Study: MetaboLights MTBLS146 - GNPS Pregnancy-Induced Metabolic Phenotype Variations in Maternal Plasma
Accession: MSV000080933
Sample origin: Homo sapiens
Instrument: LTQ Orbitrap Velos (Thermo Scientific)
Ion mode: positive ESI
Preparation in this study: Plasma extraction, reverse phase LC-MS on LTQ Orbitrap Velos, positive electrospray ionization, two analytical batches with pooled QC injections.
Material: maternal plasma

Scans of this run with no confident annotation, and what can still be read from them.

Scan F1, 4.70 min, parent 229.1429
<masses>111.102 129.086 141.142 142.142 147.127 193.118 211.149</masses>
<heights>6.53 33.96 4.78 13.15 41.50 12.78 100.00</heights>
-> Tentative composition C12H21O4+. A better scan would help confirm this. Much of the strong signal is not assigned to this ion.

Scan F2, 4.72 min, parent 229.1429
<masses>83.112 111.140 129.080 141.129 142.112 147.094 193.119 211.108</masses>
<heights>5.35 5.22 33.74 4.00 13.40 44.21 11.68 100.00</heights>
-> Ion formula C12H21O4+; adduct and structure open. A better scan would help confirm this. Much of the strong signal is not assigned to this ion.

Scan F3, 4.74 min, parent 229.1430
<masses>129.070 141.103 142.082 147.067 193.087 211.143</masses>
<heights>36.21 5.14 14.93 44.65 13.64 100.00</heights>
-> Tentative composition C12H21O4+. A better scan would help confirm this. Much of the strong signal is not assigned to this ion.

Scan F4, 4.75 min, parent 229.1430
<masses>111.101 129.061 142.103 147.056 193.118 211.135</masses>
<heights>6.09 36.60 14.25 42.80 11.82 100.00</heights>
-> Tentative composition C12H21O4+. A better scan would help confirm this.

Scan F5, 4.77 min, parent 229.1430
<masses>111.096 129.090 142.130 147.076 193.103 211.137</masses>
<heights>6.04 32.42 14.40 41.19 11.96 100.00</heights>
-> Tentative composition C12H21O4+. A better scan would help confirm this. Much of the strong signal is not assigned to this ion.

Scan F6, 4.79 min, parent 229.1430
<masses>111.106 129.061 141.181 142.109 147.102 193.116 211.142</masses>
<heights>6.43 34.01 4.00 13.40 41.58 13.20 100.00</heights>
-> Tentative composition C12H21O4+. A better scan would help confirm this. Much of the strong signal is not assigned to this ion.

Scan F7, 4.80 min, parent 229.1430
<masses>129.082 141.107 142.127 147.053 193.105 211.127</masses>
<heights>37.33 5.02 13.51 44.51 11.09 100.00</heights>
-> Tentative composition C12H21O4+. A better scan would help confirm this. Much of the strong signal is not assigned to this ion.

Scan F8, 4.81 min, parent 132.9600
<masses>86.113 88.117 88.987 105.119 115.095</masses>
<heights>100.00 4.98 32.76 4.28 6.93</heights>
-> Likely inorganic or metal-containing ion. A better scan would help confirm this.

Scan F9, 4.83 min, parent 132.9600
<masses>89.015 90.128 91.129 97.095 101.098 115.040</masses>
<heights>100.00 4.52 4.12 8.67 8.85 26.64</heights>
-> Likely inorganic or metal-containing ion. A better scan would help confirm this.

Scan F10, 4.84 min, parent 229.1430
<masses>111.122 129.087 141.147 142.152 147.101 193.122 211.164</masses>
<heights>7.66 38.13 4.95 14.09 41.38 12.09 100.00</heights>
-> Tentative composition C12H21O4+. A better scan would help confirm this. Much of the strong signal is not assigned to this ion.

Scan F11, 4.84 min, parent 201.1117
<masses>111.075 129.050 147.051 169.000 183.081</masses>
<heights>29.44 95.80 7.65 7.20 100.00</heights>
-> Tentative composition C10H17O4+. A better scan would help confirm this. Much of the strong signal is not assigned to this ion.

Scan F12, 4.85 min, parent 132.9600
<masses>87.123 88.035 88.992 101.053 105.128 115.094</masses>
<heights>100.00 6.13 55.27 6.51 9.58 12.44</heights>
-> Likely inorganic or metal-containing ion. A better scan would help confirm this.

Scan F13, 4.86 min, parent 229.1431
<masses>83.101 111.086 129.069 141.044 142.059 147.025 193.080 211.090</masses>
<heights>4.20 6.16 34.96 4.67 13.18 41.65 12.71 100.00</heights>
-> Tentative composition C12H21O4+. A better scan would help confirm this. Much of the strong signal is not assigned to this ion.

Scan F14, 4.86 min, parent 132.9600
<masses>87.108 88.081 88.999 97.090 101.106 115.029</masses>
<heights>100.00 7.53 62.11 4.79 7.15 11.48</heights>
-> Likely inorganic or metal-containing ion. A better scan would help confirm this.

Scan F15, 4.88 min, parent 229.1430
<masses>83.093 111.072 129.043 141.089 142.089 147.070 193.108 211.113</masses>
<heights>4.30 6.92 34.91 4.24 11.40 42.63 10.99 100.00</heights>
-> Ion formula C12H21O4+; adduct and structure open. A better scan would help confirm this. Much of the strong signal is not assigned to this ion.

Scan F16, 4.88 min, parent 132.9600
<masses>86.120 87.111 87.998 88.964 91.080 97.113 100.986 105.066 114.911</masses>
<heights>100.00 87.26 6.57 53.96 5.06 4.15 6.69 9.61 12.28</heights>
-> Likely inorganic or metal-containing ion. A better scan would help confirm this.

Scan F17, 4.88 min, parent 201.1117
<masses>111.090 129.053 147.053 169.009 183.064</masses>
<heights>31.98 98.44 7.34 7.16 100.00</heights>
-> Tentative composition C10H17O4+. A better scan would help confirm this. Much of the strong signal is not assigned to this ion.

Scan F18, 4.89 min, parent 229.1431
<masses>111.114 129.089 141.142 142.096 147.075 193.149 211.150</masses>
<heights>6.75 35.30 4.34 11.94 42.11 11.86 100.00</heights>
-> Tentative composition C12H21O4+. A better scan would help confirm this. Much of the strong signal is not assigned to this ion.

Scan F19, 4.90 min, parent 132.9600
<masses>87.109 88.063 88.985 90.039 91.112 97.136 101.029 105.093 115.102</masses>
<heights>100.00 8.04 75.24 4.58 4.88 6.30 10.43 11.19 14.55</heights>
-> Likely inorganic or metal-containing ion. A better scan would help confirm this.

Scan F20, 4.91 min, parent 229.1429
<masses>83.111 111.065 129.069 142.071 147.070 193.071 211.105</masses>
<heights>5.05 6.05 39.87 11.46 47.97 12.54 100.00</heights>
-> Tentative composition C12H21O4+. A better scan would help confirm this. Much of the strong signal is not assigned to this ion.

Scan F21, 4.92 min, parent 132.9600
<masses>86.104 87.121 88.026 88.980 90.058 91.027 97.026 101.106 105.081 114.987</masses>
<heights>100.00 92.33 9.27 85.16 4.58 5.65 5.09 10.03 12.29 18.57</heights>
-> Likely inorganic or metal-containing ion. A better scan would help confirm this.

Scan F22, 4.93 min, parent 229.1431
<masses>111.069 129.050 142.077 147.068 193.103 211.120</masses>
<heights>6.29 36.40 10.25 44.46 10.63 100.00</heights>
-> Ion formula C12H21O4+; adduct and structure open. A better scan would help confirm this. Much of the strong signal is not assigned to this ion.

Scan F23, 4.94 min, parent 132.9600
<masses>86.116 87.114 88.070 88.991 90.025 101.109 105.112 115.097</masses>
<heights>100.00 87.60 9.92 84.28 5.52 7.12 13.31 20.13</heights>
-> Likely inorganic or metal-containing ion. A better scan would help confirm this.

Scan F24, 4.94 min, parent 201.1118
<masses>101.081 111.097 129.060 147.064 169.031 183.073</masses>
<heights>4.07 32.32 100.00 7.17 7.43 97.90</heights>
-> Tentative composition C10H17O4+. A better scan would help confirm this. Much of the strong signal is not assigned to this ion.

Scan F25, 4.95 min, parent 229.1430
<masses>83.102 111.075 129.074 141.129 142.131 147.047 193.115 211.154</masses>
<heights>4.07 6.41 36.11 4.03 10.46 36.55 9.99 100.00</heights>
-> Ion formula C12H21O4+; adduct and structure open. A better scan would help confirm this. Much of the strong signal is not assigned to this ion.

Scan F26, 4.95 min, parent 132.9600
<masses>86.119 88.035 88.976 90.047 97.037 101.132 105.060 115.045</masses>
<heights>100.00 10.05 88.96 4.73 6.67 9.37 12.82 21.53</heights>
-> Likely inorganic or metal-containing ion. A better scan would help confirm this.

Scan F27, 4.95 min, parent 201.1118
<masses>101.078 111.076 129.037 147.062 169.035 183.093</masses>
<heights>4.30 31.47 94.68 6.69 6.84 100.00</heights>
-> Tentative composition C10H17O4+. A better scan would help confirm this. Much of the strong signal is not assigned to this ion.

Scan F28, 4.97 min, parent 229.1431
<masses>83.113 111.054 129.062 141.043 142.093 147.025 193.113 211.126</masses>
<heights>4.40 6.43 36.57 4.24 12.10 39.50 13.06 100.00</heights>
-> Tentative composition C12H21O4+. A better scan would help confirm this. Much of the strong signal is not assigned to this ion.

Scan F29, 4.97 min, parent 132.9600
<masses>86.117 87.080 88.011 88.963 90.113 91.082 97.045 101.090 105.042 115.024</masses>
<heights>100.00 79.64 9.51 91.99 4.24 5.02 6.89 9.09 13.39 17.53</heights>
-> Likely inorganic or metal-containing ion. A better scan would help confirm this.
